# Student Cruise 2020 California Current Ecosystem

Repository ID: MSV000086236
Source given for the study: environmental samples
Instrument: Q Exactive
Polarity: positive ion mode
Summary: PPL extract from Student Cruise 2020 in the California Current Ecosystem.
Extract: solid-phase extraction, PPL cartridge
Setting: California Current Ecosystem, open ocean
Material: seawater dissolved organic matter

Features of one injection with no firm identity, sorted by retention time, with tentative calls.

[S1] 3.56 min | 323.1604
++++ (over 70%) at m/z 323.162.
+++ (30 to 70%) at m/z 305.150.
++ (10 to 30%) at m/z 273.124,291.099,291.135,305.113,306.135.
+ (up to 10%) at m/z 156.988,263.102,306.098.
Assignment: Tentative composition C16H23N2O5+. Confidence 0.81.
Peak formulas, by exact mass: 323.162 precursor; 306.135 C16H20NO5+ (loss of NH3); 305.150 C16H21N2O4+ (loss of H2O); 291.135 C15H19N2O4+ (loss of CH4O); 156.988 C4HN2O5+

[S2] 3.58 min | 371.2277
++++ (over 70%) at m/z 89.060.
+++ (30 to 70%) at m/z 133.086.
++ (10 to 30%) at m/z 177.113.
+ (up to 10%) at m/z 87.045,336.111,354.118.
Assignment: Tentatively Octaethylene glycol, OCCOCCOCCOCCOCCOCCOCCOCCO (C16H34O9, [M+H]+). Confidence 0.65.
Peak formulas, by exact mass: 177.113 C8H17O4+; 133.086 C6H13O3+; 89.060 C4H9O2+; 87.045 C4H7O2+
Ranked candidates for C16H34O9 [M+H]+: Octaethylene glycol, OCCOCCOCCOCCOCCOCCOCCOCCO, p=0.65; something else, p=0.35

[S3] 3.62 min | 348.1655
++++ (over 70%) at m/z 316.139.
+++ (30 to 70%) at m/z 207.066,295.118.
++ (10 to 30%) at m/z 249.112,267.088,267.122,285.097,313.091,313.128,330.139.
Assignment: Tentative composition C15H26NO8+. This scan alone may not settle the call.

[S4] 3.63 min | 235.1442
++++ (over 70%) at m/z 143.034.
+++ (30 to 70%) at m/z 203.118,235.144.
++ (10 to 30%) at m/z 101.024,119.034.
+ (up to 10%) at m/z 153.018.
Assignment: Tentative composition C13H19N2O2+. Some main peaks are unassigned, so the spectrum may be mixed.

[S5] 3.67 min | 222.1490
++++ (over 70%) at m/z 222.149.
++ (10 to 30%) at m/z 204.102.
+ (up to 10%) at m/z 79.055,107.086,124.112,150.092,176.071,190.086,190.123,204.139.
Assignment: The ion is C13H20NO2+. This scan alone may not settle the call. Confidence 0.96.
Peak formulas, by exact mass: 222.149 precursor; 204.139 C13H18NO+ (loss of H2O); 190.123 C12H16NO+ (loss of CH4O); 150.092 C9H12NO+ (loss of C4H8O); 124.112 C8H14N+ (loss of C5H6O2); 107.086 C8H11+; 79.055 C6H7+

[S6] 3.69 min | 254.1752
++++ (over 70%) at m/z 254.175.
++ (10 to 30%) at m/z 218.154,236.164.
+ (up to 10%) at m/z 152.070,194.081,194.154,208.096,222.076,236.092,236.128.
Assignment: The ion is C14H24NO3+. Another ion of the same compound would help confirm this.

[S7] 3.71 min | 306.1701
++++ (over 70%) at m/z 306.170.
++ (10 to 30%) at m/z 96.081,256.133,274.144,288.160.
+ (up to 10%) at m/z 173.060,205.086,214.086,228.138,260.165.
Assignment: Likely formula C17H23NO4 ([M+H]+, ion C17H24NO4+). Confidence 0.89.
Peak formulas, by exact mass: 306.170 precursor; 288.160 C17H22NO3+ (loss of H2O); 274.144 C16H20NO3+ (loss of CH4O); 260.165 C16H22NO2+ (loss of CH2O2); 256.133 C16H18NO2+ (loss of CH6O2); 228.138 C15H18NO+ (loss of C2H6O3); 205.086 C12H13O3+; 173.060 C11H9O2+; 96.081 C6H10N+

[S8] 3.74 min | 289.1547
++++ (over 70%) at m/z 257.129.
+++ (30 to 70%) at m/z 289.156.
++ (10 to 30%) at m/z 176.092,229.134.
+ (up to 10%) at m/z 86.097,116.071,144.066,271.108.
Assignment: Tentatively COC(=O)c1ccc(C)cc1C1=NC(C)(C(C)C)C(=O)N1 (C16H20N2O3, [M+H]+). Confidence 0.59.
Peak formulas, by exact mass: 289.156 precursor; 257.129 C15H17N2O2+ (loss of CH4O); 229.134 C14H17N2O+ (loss of C2H4O2); 144.066 C6H10NO3+; 116.071 C5H10NO2+; 86.097 C5H12N+
Ranked candidates for C16H20N2O3 [M+H]+: COC(=O)c1ccc(C)cc1C1=NC(C)(C(C)C)C(=O)N1, p=0.59; Imazamethabenz methyl (meta), COC(=O)c1cc(C)ccc1C1=NC(C)(C(C)C)C(=O)N1, p=0.16; Rollipyrrole, C=CC1=C(C)C(=O)NC1(C=C1NC(=O)C(CC)=C1C)OC, p=0.06; CCC1=C(C)C(=O)NC1=Cc1[nH]c(C)c(C(=O)OC)c1C, p=0.04; something else, p=0.15

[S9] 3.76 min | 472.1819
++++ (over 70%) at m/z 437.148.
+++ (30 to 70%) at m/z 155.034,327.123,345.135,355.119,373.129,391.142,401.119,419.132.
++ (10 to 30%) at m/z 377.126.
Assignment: Likely formula C21H26O11 ([M+NH4]+, ion C21H30NO11+).

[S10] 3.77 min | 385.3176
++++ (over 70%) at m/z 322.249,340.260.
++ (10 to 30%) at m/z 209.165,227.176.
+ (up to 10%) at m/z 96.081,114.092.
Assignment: Neutral losses: C2H7N to 340.260. Fragments with one fitting formula: 114.092 C6H12NO+, 96.081 C6H10N+.

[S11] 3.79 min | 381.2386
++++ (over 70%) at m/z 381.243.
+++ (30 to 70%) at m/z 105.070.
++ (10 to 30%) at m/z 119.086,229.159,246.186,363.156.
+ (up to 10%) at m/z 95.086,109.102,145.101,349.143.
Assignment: Candidate ion formulas, none certain: C20H33N2O5+, score 0.31. Fragments with one fitting formula: 145.101 C11H13+, 119.086 C9H11+, 109.102 C8H13+, 105.070 C8H9+, 95.086 C7H11+.

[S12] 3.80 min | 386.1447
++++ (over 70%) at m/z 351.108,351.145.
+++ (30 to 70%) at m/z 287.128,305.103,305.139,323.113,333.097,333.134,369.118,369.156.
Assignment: Likely formula C17H20O9 ([M+NH4]+, ion C17H24NO9+).

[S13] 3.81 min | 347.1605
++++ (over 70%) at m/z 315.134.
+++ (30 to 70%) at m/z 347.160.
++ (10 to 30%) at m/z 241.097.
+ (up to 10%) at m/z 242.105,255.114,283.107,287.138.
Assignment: The ion is C18H23N2O5+.

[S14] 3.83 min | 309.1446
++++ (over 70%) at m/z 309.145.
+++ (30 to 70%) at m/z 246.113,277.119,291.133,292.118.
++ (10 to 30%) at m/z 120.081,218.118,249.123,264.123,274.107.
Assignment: The ion is C15H21N2O5+.

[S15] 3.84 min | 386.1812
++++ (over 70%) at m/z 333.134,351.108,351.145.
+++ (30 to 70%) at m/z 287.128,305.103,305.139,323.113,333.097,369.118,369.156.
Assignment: Likely formula C18H24O8 ([M+NH4]+, ion C18H28NO8+). Confidence 0.98.
Peak formulas, by exact mass: 369.156 C18H25O8+ (loss of NH3); 351.145 C18H23O7+ (loss of H2O + NH3); 333.134 C18H21O6+ (loss of 2 H2O + NH3); 323.113 C16H19O7+ (loss of C2H9NO); 305.139 C17H21O5+ (loss of CH7NO3); 305.103 C16H17O6+ (loss of C2H11NO2); 287.128 C17H19O4+ (loss of CH9NO4)

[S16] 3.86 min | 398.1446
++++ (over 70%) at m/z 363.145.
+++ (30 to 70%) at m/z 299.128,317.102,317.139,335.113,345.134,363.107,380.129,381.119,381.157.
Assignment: The ion is C18H24NO9+.

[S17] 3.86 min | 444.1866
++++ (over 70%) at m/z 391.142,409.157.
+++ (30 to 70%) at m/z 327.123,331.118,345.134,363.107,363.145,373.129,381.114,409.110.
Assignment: Likely formula C20H26O10 ([M+NH4]+, ion C20H30NO10+).

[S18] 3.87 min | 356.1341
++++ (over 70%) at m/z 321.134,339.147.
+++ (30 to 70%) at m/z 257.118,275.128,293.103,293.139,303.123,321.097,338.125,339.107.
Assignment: The ion is C16H22NO8+.

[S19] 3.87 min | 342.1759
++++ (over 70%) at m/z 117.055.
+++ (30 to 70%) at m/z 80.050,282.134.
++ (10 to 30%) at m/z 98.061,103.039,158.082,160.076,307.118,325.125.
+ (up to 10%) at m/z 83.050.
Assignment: Tentative composition C13H28NO9+. Confidence 0.70.
Peak formulas, by exact mass: 160.076 C10H10NO+; 158.082 C7H12NO3+; 117.055 C5H9O3+; 103.039 C4H7O3+; 83.050 C5H7O+

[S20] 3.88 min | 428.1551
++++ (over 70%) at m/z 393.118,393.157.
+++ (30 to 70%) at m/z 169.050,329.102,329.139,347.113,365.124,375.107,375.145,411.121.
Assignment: Likely formula C19H22O10 ([M+NH4]+, ion C19H26NO10+).

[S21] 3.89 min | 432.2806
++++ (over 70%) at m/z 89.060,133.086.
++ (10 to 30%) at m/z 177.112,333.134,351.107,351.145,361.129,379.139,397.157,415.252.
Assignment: [M+NH4]+ of C18H38O10; probably Nonaethylene glycol, OCCOCCOCCOCCOCCOCCOCCOCCOCCO or a near isomer. Confidence 0.83.
Peak formulas, by exact mass: 177.112 C8H17O4+; 133.086 C6H13O3+; 89.060 C4H9O2+
Ranked candidates for C18H38O10 [M+NH4]+: Nonaethylene glycol, OCCOCCOCCOCCOCCOCCOCCOCCOCCO, p=0.46; something else, p=0.54

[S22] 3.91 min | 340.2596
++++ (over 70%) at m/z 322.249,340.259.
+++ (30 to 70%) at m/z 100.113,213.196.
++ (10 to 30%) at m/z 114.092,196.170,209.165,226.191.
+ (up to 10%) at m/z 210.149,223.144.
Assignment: Likely formula C18H33N3O3 ([M+H]+, ion C18H34N3O3+). Likely class: Lactams. Confidence 0.92.
Peak formulas, by exact mass: 340.259 precursor; 226.191 C12H24N3O+; 223.144 C12H19N2O2+; 213.196 C12H25N2O+; 210.149 C12H20NO2+; 209.165 C12H21N2O+; 196.170 C12H22NO+; 114.092 C6H12NO+; 100.113 C6H14N+
Ranked candidates for C18H33N3O3 [M+H]+: O=C1CCCCCNC(=O)CCCCC(=O)NCCCCCCN1 (in silico), p=0.17; O=C1CCCCCNC(=O)CCCCCNC(=O)CCCCCN1, p=0.12; something else, p=0.71

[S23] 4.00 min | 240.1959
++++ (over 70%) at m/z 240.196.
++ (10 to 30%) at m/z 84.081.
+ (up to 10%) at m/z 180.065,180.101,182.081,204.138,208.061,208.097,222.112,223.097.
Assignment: Tentative composition C14H26NO2+. Confidence 0.76.
Peak formulas, by exact mass: 240.196 precursor; 84.081 C5H10N+

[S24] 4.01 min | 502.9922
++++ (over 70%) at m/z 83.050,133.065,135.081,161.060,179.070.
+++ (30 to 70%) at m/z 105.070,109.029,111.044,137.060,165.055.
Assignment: Fragments with one fitting formula: 135.081 C9H11O+, 133.065 C9H9O+, 111.044 C6H7O2+, 109.029 C6H5O2+, 105.070 C8H9+, 83.050 C5H7O+.

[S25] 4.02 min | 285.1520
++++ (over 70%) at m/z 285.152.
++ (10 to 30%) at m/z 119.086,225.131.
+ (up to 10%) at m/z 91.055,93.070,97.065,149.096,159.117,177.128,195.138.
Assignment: Tentative composition C15H25O3S+. Confidence 0.85.
Peak formulas, by exact mass: 285.152 precursor; 225.131 C13H21OS+ (loss of C2H4O2); 195.138 C12H19O2+ (loss of C3H6OS); 177.128 C12H17O+; 159.117 C12H15+; 149.096 C10H13O+; 119.086 C9H11+; 97.065 C6H9O+; 93.070 C7H9+; 91.055 C7H7+

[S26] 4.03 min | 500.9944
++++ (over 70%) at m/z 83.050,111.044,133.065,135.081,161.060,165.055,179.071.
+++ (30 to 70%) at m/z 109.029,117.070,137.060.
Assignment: Fragments with one fitting formula: 135.081 C9H11O+, 117.070 C9H9+, 111.044 C6H7O2+, 109.029 C6H5O2+, 83.050 C5H7O+.

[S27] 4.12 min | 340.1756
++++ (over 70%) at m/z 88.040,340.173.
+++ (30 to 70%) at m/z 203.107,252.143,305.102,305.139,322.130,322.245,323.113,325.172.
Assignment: Neutral losses: H2O + NH3 to 305.139. Fragments with one fitting formula: 88.040 C3H6NO2+.

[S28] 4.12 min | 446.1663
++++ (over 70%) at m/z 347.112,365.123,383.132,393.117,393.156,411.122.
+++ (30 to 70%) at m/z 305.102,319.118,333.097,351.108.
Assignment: Likely formula C19H24O11 ([M+NH4]+, ion C19H28NO11+).

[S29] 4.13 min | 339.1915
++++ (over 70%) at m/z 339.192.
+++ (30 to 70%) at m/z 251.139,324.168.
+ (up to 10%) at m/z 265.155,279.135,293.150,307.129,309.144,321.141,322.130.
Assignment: Tentative composition C17H27N2O5+. This scan alone may not settle the call.

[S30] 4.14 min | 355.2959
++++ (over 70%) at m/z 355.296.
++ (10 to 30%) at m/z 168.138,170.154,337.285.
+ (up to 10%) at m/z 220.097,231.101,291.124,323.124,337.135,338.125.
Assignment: The ion is C20H39N2O3+. This scan alone may not settle the call.
